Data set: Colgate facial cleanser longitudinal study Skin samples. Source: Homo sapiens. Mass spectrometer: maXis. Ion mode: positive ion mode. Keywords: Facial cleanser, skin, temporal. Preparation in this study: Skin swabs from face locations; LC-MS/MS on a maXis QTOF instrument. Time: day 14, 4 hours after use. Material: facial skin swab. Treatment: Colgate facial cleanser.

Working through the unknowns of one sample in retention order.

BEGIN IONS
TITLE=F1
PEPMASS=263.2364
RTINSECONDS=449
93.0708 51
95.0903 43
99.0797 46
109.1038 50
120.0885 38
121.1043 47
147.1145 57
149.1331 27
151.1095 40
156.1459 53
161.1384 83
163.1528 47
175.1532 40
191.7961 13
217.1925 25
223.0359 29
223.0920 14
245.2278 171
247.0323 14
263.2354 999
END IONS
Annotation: Main product ions: 245.2278 C18H29+, 99.0797 C6H11O+, 93.0708 C7H9+. C18H31O+; most likely C18H30O as [M+H]+. No structure assigned.

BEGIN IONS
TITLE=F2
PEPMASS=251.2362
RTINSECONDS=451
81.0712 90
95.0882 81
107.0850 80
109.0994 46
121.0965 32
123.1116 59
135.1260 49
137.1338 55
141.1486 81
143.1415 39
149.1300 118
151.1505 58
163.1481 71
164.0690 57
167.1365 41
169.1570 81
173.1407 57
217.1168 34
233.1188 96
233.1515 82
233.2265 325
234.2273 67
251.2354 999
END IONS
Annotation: Losses from the precursor: H2O to 233.2265. The ion is C17H31O+.

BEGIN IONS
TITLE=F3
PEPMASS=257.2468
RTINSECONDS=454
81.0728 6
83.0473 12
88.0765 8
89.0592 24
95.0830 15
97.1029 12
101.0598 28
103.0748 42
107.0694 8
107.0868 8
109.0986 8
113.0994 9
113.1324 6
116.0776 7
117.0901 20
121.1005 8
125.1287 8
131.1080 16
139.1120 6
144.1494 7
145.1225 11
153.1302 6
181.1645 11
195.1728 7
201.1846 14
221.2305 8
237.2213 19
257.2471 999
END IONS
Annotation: Losses from the precursor: C4H8 to 201.1846. C16H33O2+; most likely C16H32O2 as [M+H]+. No structure assigned.

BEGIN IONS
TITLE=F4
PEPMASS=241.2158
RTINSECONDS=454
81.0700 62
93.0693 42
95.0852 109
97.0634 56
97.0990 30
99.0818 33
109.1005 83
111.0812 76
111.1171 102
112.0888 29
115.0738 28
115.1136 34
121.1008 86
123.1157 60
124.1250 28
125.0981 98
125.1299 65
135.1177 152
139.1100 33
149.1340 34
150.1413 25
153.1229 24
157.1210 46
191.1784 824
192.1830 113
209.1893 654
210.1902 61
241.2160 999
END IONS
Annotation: Losses from the precursor: CH4O to 209.1893. A weak lead: FA 14:1 methyl ester, C15H28O2, [M+H]+. Confidence 0.52.

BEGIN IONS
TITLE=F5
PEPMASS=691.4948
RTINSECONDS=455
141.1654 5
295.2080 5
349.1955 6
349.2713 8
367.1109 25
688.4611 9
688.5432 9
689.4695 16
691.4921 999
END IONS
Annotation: Tentative composition C35H72NaO11+. This ion alone may not settle the call.

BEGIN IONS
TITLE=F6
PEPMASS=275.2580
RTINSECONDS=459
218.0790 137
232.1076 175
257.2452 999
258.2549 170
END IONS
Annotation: Tentative composition C16H35O3+. This scan alone may not settle the call. Confidence 0.77.

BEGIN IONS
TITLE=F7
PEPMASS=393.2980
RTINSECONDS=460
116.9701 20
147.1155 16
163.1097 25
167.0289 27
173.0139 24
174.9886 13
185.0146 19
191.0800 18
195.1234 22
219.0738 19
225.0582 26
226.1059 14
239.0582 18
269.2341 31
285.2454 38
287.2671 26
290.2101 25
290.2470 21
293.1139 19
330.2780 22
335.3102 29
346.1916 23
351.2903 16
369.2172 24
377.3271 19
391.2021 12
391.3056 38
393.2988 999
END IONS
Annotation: Tentative composition C24H41O4+. This scan alone may not settle the call.

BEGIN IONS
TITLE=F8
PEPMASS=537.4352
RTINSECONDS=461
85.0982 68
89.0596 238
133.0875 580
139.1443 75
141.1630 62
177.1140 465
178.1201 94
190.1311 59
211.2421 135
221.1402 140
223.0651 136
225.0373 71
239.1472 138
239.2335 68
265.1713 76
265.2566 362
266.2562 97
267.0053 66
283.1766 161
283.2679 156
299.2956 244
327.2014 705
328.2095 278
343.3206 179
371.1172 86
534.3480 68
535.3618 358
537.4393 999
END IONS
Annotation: Tentative composition C29H61O8+. This scan alone may not settle the call.

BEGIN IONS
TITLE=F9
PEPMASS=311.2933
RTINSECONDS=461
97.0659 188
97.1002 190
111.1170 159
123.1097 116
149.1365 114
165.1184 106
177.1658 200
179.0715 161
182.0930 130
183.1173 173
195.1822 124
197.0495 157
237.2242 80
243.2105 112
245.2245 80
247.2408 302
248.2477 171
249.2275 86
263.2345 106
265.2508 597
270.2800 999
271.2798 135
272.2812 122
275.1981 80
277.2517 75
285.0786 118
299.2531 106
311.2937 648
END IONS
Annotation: Losses from the precursor: C2H6O to 265.2508. Tentative composition C20H39O2+. Much of the strong signal is not assigned to this ion.

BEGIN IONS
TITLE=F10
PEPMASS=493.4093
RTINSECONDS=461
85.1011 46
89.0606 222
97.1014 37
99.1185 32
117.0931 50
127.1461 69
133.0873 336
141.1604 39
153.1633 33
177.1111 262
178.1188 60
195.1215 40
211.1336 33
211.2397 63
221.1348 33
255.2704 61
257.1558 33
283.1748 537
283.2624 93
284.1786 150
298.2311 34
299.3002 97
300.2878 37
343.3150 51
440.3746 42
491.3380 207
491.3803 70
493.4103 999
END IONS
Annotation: Tentative composition C27H57O7+. This scan alone may not settle the call.

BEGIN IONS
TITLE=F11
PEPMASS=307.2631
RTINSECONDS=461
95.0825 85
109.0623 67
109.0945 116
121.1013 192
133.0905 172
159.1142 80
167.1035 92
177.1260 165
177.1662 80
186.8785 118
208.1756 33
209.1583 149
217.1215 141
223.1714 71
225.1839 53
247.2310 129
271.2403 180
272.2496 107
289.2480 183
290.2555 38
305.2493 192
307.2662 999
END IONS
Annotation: Losses from the precursor: 2 H2O to 271.2403. Small ions: 121.1013 C9H13+. No formula scored well. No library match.

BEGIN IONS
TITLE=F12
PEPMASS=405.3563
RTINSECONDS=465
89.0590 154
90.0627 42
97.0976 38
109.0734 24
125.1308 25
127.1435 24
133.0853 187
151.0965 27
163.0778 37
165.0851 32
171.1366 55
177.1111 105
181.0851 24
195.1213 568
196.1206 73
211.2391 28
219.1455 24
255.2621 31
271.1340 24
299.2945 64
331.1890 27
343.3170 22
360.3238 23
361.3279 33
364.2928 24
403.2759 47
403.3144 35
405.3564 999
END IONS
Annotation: Tentatively 2-[2-[2-(2-pentadecoxyethoxy)ethoxy]ethoxy]ethanol, CCCCCCCCCCCCCCCOCCOCCOCCOCCO or a related isomer (C23H48O5, [M+H]+). Class: Organooxygen compounds. Confidence 0.63.
Possible structures for C23H48O5 [M+H]+ (probability): 0.63 2-[2-[2-(2-pentadecoxyethoxy)ethoxy]ethoxy]ethanol, CCCCCCCCCCCCCCCOCCOCCOCCOCCO; 0.37 not listed

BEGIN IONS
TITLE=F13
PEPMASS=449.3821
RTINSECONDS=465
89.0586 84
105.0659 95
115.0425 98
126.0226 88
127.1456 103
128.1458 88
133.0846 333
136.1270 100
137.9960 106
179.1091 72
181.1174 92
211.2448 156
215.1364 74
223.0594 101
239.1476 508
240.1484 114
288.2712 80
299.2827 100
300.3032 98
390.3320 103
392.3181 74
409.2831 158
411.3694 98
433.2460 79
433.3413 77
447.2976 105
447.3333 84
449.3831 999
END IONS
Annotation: The ion is C25H53O6+. This scan alone may not settle the call.

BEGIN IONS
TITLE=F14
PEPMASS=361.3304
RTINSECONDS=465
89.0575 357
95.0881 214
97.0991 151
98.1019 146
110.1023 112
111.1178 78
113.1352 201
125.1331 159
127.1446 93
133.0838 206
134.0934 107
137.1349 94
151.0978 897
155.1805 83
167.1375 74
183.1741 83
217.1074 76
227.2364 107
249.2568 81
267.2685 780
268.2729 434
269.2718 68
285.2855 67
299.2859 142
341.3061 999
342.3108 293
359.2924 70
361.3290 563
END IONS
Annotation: Tentative composition C21H45O4+. This scan alone may not settle the call.

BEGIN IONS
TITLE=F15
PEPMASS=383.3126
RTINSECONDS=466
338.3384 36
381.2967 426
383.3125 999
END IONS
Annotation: Tentative composition C23H43O4+. This scan alone may not settle the call.

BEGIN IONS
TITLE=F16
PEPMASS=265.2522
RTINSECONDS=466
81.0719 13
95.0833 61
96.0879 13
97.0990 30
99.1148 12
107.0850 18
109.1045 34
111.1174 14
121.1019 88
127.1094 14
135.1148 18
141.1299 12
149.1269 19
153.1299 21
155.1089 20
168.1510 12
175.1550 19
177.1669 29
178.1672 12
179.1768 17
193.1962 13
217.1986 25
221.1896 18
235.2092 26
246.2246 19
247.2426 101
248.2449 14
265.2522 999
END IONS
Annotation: Losses from the precursor: H2O to 247.2426. The ion is C18H33O+.

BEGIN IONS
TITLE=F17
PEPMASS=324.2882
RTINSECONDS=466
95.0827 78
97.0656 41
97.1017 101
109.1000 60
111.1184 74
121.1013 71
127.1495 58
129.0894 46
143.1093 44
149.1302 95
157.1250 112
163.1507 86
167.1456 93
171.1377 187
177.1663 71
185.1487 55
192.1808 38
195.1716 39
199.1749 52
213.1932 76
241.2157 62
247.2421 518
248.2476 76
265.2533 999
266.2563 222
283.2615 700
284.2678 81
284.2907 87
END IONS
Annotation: Tentative composition C20H38NO2+. Confidence 0.64.

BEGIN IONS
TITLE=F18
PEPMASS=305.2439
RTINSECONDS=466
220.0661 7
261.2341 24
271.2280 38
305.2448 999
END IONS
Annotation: The ion is C18H34NaO2+. This ion alone may not settle the call.

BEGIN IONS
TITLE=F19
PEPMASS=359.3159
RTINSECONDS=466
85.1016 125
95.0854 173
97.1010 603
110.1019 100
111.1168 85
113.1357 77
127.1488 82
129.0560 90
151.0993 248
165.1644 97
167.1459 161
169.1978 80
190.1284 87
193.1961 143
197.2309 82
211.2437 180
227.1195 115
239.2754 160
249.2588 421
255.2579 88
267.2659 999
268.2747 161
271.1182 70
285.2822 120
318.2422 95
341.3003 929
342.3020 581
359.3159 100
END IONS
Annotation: Fragments: 267.2659 C18H35O+, 97.1010 C7H13+. C21H43O4+; most likely C21H42O4 as [M+H]+. No structure assigned. Confidence 0.83.
